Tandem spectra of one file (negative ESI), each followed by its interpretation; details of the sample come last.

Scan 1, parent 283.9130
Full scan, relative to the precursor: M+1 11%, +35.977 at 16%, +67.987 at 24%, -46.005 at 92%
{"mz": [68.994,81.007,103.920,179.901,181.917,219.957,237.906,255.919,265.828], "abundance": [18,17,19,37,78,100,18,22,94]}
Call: Likely inorganic or metal-containing ion. Estimated probability 0.80. Observed at 2.9 min. Collision energy 40.

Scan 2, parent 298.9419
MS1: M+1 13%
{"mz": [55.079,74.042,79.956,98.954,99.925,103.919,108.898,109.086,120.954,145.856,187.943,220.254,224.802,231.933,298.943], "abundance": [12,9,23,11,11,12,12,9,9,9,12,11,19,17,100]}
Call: Likely inorganic or metal-containing ion. Estimated probability 0.65. Observed at 2.9 min. Collision energy 40.

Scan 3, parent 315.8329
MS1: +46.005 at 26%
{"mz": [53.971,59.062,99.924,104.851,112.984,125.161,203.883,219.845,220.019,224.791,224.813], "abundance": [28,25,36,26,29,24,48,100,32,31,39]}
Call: Likely inorganic or metal-containing ion. Estimated probability 0.65. Observed at 2.9 min. Collision energy 40.

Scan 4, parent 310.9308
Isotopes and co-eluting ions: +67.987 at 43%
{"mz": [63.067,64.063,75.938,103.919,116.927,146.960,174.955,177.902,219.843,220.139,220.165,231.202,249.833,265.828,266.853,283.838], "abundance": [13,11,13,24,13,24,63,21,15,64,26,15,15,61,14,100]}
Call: Likely inorganic or metal-containing ion. Estimated probability 0.80. Observed at 2.9 min. Collision energy 40.

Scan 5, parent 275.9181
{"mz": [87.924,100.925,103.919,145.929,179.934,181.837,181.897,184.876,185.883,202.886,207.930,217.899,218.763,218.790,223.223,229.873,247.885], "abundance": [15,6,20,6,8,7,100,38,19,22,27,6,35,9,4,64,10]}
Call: Likely inorganic or metal-containing ion. Estimated probability 0.80. The spectrum may be mixed. Observed at 3.0 min. Collision energy 40.

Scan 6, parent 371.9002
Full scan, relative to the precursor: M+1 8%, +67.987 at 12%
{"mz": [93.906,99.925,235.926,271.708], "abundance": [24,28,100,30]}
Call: Likely inorganic or metal-containing ion. Estimated probability 0.65. Observed at 3.0 min. Collision energy 40.

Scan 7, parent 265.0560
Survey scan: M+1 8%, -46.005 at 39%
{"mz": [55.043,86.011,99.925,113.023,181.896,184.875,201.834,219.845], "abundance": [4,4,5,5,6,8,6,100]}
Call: Likely inorganic or metal-containing ion. Estimated probability 0.80. Observed at 3.0 min. Collision energy 40.

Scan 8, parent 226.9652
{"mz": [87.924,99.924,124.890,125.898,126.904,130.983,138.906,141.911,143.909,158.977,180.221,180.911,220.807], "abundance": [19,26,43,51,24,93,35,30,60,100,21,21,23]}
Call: Likely inorganic or metal-containing ion. Estimated probability 0.80. The spectrum may be mixed. Observed at 3.0 min. Collision energy 40.

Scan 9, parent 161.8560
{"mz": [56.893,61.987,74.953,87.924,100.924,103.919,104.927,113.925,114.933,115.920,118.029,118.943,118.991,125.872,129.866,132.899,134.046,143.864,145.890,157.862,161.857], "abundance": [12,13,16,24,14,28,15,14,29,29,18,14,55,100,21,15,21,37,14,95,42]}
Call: Likely inorganic or metal-containing ion. Estimated probability 0.80. The spectrum may be mixed. Observed at 3.0 min. Collision energy 40.

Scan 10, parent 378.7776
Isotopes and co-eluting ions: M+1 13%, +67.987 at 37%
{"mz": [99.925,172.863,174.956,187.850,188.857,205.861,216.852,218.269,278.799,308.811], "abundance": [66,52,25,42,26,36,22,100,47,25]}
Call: Likely inorganic or metal-containing ion. Estimated probability 0.80. Observed at 3.0 min. Collision energy 40.

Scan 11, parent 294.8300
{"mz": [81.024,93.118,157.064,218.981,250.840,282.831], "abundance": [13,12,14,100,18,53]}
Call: Likely inorganic or metal-containing ion. Estimated probability 0.65. The spectrum may be mixed. Observed at 3.0 min. Collision energy 40.

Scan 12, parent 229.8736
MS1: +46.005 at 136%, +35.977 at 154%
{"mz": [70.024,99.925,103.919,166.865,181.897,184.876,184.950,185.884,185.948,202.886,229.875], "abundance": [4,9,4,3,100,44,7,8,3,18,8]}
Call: Likely inorganic or metal-containing ion. Estimated probability 0.80. Observed at 3.0 min. Collision energy 40.

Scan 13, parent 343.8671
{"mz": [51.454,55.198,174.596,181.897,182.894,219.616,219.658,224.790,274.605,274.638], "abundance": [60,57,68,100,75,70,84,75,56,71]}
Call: Likely inorganic or metal-containing ion. This scan alone may not settle the call. Estimated probability 0.78. The spectrum may be mixed. Observed at 3.0 min. Collision energy 40.

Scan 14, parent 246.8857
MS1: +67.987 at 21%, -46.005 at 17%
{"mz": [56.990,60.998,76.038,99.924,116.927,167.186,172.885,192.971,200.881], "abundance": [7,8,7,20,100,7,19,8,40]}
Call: Likely inorganic or metal-containing ion. Estimated probability 0.80. Observed at 3.0 min. Collision energy 40.

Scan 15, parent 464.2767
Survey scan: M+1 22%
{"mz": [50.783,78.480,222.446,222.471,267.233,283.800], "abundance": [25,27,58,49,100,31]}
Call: Ion formula probably C22H43NO7P-. Some main peaks are unassigned, so the spectrum may be mixed. Observed at 3.0 min. Collision energy 40.

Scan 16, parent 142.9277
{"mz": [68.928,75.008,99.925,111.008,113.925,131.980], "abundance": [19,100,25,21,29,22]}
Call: No annotation. The spectrum may be mixed. Observed at 3.0 min. Collision energy 40.

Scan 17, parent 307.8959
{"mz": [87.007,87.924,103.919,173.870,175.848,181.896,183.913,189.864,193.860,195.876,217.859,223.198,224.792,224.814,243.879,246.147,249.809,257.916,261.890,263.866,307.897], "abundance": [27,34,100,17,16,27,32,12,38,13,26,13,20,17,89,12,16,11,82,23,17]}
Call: Likely inorganic or metal-containing ion. Estimated probability 0.80. The spectrum may be mixed. Observed at 3.0 min. Collision energy 40.

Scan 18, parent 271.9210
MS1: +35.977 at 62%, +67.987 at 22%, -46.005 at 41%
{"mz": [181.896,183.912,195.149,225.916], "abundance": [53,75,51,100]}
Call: Likely inorganic or metal-containing ion. Estimated probability 0.65. Observed at 3.0 min. Collision energy 40.

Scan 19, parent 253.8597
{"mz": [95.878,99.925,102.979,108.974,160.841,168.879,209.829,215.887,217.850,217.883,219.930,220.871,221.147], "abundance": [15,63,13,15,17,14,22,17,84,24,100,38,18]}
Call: Likely inorganic or metal-containing ion. Estimated probability 0.80. The spectrum may be mixed. Observed at 3.0 min. Collision energy 40.

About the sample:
Sample origin: Edwardsiella tarda
MS platform: Agilent 6470A
Medium: M9 minimal medium
Material: Bacterial cells
Treatment: exogenous L-arginine
Strain: ATCC 15947
Time: 5 h
This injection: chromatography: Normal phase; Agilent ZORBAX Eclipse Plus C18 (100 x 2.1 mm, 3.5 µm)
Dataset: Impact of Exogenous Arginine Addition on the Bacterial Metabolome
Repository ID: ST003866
